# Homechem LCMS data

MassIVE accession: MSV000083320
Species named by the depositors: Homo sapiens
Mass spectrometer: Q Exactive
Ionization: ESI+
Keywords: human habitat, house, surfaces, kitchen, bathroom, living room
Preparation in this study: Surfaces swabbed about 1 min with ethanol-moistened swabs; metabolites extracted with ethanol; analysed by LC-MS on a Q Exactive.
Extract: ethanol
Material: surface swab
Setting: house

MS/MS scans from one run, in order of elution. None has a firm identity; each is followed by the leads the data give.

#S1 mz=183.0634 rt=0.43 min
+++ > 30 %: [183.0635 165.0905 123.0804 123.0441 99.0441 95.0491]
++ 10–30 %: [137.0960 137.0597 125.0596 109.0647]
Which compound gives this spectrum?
Small ions: 125.0596 C7H9O2+, 123.0441 C7H7O2+, 109.0647 C7H9O+, 99.0441 C5H7O2+, 95.0491 C6H7O+.

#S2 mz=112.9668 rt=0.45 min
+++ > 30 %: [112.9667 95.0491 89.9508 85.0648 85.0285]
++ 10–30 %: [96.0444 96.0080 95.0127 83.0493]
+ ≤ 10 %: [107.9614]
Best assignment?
Not annotated.

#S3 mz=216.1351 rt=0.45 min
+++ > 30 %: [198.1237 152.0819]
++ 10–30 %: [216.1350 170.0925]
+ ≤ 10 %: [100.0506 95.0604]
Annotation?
Best ion formula, uncertain: C9H18N3O3+. A better scan would help confirm this.
Peak formulas, by exact mass: 152.0819: C7H10N3O+ loss of C2H8O2 | 170.0925: C7H12N3O2+ loss of C2H6O | 198.1237: C9H16N3O2+ loss of H2O | 216.1350: C9H18N3O3+ precursor

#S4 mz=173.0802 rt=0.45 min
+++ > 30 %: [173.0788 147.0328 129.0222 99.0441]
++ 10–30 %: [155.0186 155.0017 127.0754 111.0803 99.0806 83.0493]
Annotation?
Precursor loses CH2O2 to 127.0754, C2H2O3 to 99.0806. Small ions: 127.0754 C7H11O2+, 111.0803 C7H11O+, 99.0806 C6H11O+, 99.0441 C5H7O2+, 83.0493 C5H7O+.

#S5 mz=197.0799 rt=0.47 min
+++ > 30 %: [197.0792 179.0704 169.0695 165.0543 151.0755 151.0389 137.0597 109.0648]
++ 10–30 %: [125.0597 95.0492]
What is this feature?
Precursor loses CH4O to 165.0543, CH2O2 to 151.0755, C2H6O to 151.0389, C2H4O2 to 137.0597. Tentative formulas, best first: C10H13O4+ (88% of fragment height). The first would be C10H12O4 as [M+H]+. Under C10H13O4+: peaks explained: 179.0704 C10H11O3+, 165.0543 C9H9O3+, 151.0755 C9H11O2+, 151.0389 C8H7O3+, 137.0597 C8H9O2+, 125.0597 C7H9O2+, 109.0648 C7H9O+, 95.0492 C6H7O+.

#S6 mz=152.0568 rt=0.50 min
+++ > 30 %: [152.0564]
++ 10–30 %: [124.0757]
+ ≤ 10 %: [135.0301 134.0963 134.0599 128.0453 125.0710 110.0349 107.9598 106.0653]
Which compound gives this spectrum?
Ion formula C5H6N5O+; adduct and structure open.

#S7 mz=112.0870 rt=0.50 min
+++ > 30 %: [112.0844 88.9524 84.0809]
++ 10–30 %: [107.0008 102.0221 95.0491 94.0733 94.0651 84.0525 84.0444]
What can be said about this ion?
Ion C5H10N3+, likely [M+H]+ of C5H9N3; structure open.

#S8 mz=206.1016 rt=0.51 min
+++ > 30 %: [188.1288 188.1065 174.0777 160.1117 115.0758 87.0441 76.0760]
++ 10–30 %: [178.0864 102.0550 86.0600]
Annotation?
Ion formula C8H16NO5+; adduct and structure open. A better scan would help confirm this.

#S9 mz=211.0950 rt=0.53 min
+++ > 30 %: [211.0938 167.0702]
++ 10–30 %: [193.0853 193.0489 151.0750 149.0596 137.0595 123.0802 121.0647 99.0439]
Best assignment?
Best ion formula, uncertain: C9H16NaO4+. A better scan would help confirm this.

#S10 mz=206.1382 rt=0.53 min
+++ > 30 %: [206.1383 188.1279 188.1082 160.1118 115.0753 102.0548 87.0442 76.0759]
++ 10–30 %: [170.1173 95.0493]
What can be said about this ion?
Tentatively Dexpanthenol, CC(C)(CO)C(O)C(=O)NCCCO (C9H19NO4, [M+H]+).
Chance of each structure for C9H19NO4 [M+H]+: Dexpanthenol, CC(C)(CO)C(O)C(=O)NCCCO (0.69) | something else (0.31)
Peak formulas, by exact mass: 76.0759: C3H10NO+ | 87.0442: C4H7O2+ | 95.0493: C6H7O+ | 102.0548: C4H8NO2+ | 115.0753: C6H11O2+ loss of C3H9NO2 | 170.1173: C9H16NO2+ loss of 2 H2O | 188.1279: C9H18NO3+ loss of H2O | 206.1383: C9H20NO4+ precursor

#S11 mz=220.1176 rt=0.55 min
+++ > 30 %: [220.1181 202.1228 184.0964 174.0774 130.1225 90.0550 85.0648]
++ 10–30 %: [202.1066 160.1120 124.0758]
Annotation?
Ion C9H18NO5+, likely [M+H]+ of C9H17NO5; structure open.
Chance of each structure for C9H17NO5 [M+H]+: pantothenic acid, CC(C)(CO)C(O)C(=O)NCCC(=O)O (0.43) | 3-[(2,4-dihydroxy-4-methylpentanoyl)amino]propanoic acid, CC(C)(O)CC(O)C(=O)NCCC(=O)O (0.03) | COC(=O)CNC(=O)C(O)C(C)(C)CO (0.03) | something else (0.51)
Peak formulas, by exact mass: 85.0648: C5H9O+ | 90.0550: C3H8NO2+ | 124.0758: C7H10NO+ loss of C2H8O4 | 130.1225: C7H16NO+ loss of C2H2O4 | 184.0964: C9H14NO3+ loss of 2 H2O | 202.1066: C9H16NO4+ loss of H2O | 220.1181: C9H18NO5+ precursor

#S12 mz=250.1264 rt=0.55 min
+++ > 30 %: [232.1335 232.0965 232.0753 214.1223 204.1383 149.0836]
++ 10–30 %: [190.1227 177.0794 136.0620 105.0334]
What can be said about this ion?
Unknown.

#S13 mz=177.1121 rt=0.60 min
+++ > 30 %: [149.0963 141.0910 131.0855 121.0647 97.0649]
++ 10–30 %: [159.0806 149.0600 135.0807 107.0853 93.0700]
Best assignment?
Ion C8H17O4+, likely [M+H]+ of C8H16O4; structure open.
Peak formulas, by exact mass: 93.0700: C7H9+ loss of CH8O4 | 97.0649: C6H9O+ loss of C2H8O3 | 141.0910: C8H13O2+ loss of 2 H2O

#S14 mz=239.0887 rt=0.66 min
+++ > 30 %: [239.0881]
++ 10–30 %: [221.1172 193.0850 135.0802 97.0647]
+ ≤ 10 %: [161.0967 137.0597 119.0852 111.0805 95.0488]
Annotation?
Ion C10H16NaO5+, likely [M+Na]+ of C10H16O5; structure open. A better scan would help confirm this.
Peak formulas, by exact mass: 95.0488: C6H7O+ | 97.0647: C6H9O+ | 111.0805: C7H11O+ | 119.0852: C9H11+ | 137.0597: C8H9O2+ | 239.0881: C10H16NaO5+ precursor

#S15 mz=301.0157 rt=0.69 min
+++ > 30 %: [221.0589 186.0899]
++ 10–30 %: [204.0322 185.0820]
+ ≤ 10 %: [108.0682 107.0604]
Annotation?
Precursor loses SO3 to 221.0589. Tentative formulas, best first: C10H10ClN4O3S+ (95% of fragment height).

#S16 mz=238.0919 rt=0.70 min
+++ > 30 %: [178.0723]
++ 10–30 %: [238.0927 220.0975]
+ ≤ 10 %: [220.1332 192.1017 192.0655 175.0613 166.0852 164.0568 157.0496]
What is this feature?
Best ion formula, uncertain: C9H12N5O3+.
Chance of each structure for C9H11N5O3 [M+H]+: COC(=O)C(C)Nc1nc2nc[nH]c2c(=O)[nH]1 (in silico) (0.14) | something else (0.86)
Peak formulas, by exact mass: 164.0568: C6H6N5O+ loss of C3H6O2 | 178.0723: C7H8N5O+ loss of C2H4O2 | 238.0927: C9H12N5O3+ precursor

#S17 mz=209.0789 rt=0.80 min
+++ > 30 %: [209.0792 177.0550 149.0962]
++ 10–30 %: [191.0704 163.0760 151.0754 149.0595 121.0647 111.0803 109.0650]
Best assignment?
Ion C9H14NaO4+, likely [M+Na]+ of C9H14O4; structure open. This ion alone may not settle the call.
Peak formulas, by exact mass: 109.0650: C7H9O+ | 111.0803: C7H11O+ loss of C2H3NaO3 | 121.0647: C8H9O+ loss of CH5NaO3 | 149.0595: C9H9O2+ loss of H5NaO2 | 151.0754: C9H11O2+ loss of H3NaO2 | 209.0792: C9H14NaO4+ precursor

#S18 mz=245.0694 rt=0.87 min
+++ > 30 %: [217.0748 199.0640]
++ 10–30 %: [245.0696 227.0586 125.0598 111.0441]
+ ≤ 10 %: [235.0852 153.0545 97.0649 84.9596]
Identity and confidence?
Likely metal adduct ion.

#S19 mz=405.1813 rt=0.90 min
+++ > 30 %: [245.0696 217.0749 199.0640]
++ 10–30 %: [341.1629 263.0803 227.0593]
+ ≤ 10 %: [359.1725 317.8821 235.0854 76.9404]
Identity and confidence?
Tentative formulas, best first: C21H26FN2O5+ (75% of fragment height).

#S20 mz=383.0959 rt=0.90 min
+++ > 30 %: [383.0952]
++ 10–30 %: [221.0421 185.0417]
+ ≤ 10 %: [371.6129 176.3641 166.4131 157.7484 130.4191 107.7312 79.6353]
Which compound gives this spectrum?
Ion C15H20NaO10+, likely [M+Na]+ of C15H20O10; structure open.

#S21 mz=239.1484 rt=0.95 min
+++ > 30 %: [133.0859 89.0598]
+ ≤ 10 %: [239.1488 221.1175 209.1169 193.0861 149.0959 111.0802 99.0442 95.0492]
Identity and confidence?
Likely pentaethylene glycol, OCCOCCOCCOCCOCCO (C10H22O6, [M+H]+).
Chance of each structure for C10H22O6 [M+H]+: pentaethylene glycol, OCCOCCOCCOCCOCCO (0.86) | something else (0.14)
Peak formulas, by exact mass: 89.0598: C4H9O2+ | 111.0802: C7H11O+ | 133.0859: C6H13O3+ | 239.1488: C10H23O6+ precursor

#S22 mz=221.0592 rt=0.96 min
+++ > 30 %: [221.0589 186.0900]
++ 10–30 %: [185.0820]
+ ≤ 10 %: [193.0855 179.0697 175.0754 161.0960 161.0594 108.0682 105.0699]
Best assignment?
Ion C10H10ClN4+, likely [M+H]+ of C10H9ClN4; structure open. A better scan would help confirm this.
Peak formulas, by exact mass: 185.0820: C10H9N4+ loss of HCl | 186.0900: C10H10N4+• | 221.0589: C10H10ClN4+ precursor

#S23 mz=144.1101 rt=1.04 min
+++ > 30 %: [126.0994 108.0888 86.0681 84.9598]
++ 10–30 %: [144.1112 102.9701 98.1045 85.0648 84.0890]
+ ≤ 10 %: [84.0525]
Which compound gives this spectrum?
Ion formula C8H15O2+; adduct and structure open. What was isolated is the M+1 isotope of that ion.

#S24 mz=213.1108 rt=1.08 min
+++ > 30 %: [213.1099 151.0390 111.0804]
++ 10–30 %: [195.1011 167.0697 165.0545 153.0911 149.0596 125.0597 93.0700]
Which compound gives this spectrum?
Best ion formula, uncertain: C9H18NaO4+. A better scan would help confirm this.
Peak formulas, by exact mass: 93.0700: C7H9+ | 111.0804: C7H11O+ | 125.0597: C7H9O2+ loss of C2H9NaO2 | 153.0911: C9H13O2+ loss of H5NaO2 | 213.1099: C9H18NaO4+ precursor

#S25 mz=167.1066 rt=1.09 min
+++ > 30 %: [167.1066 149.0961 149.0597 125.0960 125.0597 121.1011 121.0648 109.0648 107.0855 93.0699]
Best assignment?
Ion formula C10H15O2+; adduct and structure open.
Peak formulas, by exact mass: 93.0699: C7H9+ loss of C3H6O2 | 107.0855: C8H11+ loss of C2H4O2 | 109.0648: C7H9O+ loss of C3H6O | 121.0648: C8H9O+ loss of C2H6O | 125.0597: C7H9O2+ loss of C3H6 | 149.0961: C10H13O+ loss of H2O | 167.1066: C10H15O2+ precursor

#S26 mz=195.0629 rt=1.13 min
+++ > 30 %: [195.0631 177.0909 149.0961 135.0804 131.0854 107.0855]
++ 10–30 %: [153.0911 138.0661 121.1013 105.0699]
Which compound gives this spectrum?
Best ion formula, uncertain: C8H12NaO4+.

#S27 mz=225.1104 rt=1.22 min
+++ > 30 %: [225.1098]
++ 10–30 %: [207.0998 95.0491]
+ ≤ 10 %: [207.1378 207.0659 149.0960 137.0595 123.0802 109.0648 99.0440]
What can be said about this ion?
Best ion formula, uncertain: C10H18NaO4+. Possibly formed in the source.
Peak formulas, by exact mass: 95.0491: C6H7O+ | 99.0440: C5H7O2+ | 109.0648: C7H9O+ | 137.0595: C8H9O2+ loss of C2H9NaO2 | 149.0960: C10H13O+ loss of H5NaO3 | 207.0998: C10H16NaO3+ loss of H2O | 225.1098: C10H18NaO4+ precursor

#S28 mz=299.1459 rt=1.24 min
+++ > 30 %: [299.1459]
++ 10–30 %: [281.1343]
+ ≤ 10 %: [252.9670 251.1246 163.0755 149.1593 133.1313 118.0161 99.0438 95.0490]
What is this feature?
Ion formula C13H24NaO6+; adduct and structure open. A better scan would help confirm this.

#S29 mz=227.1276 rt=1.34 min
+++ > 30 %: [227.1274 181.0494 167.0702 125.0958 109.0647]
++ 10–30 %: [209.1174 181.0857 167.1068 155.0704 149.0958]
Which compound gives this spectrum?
Ion C12H19O4+, likely [M+H]+ of C12H18O4; structure open.
Peak formulas, by exact mass: 109.0647: C7H9O+ | 149.0958: C10H13O+ loss of C2H6O3 | 155.0704: C8H11O3+ loss of C4H8O | 167.0702: C9H11O3+ loss of C3H8O | 167.1068: C10H15O2+ loss of C2H4O2 | 181.0857: C10H13O3+ loss of C2H6O | 209.1174: C12H17O3+ loss of H2O | 227.1274: C12H19O4+ precursor

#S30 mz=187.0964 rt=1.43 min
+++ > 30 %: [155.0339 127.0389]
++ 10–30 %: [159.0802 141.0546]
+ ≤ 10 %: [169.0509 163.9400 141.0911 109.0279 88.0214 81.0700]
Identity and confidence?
Ion C9H15O4+, likely [M+H]+ of C9H14O4; structure open.

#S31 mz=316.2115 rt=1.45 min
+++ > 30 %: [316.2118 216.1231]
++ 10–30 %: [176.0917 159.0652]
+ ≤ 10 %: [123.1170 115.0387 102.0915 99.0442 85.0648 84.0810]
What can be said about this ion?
Tentatively COC(=O)CCC(=O)OCCN1C(C)(C)CC(O)CC1(C)C (C16H29NO5, [M+H]+).
Chance of each structure for C16H29NO5 [M+H]+: COC(=O)CCC(=O)OCCN1C(C)(C)CC(O)CC1(C)C (0.66) | C=C(CC(=O)OC)OOCCN1C(C)(C)CC(O)CC1(C)C (0.06) | COC(=O)CCC(=O)OCCN1C(C)(C)CCC(O)C1(C)C (0.03) | something else (0.25)
Peak formulas, by exact mass: 84.0810: C5H10N+ | 85.0648: C5H9O+ | 99.0442: C5H7O2+ | 102.0915: C5H12NO+ | 115.0387: C5H7O3+ | 159.0652: C7H11O4+ | 176.0917: C7H14NO4+ | 216.1231: C10H18NO4+ | 316.2118: C16H30NO5+ precursor

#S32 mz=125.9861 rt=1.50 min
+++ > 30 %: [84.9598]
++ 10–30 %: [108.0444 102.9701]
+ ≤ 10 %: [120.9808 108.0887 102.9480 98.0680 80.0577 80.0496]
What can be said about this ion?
Reads as calcium adduct ion (CaC3H4NO2+).

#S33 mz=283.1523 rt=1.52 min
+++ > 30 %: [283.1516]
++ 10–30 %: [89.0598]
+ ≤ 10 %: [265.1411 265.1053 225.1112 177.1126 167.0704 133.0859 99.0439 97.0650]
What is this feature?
Ion C13H24NaO5+, likely [M+Na]+ of C13H24O5; structure open.
Peak formulas, by exact mass: 89.0598: C4H9O2+ | 97.0650: C6H9O+ | 99.0439: C5H7O2+ | 133.0859: C6H13O3+ | 177.1126: C8H17O4+ | 265.1411: C13H22NaO4+ loss of H2O | 283.1516: C13H24NaO5+ precursor

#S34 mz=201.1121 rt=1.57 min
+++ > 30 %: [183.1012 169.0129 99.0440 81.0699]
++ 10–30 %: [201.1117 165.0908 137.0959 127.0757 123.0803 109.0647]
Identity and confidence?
Ion formula C10H17O4+; adduct and structure open.
Peak formulas, by exact mass: 81.0699: C6H9+ | 99.0440: C5H7O2+ | 109.0647: C7H9O+ loss of C3H8O3 | 127.0757: C7H11O2+ loss of C3H6O2 | 137.0959: C9H13O+ loss of CH2O2 + H2O | 165.0908: C10H13O2+ loss of 2 H2O | 183.1012: C10H15O3+ loss of H2O | 201.1117: C10H17O4+ precursor
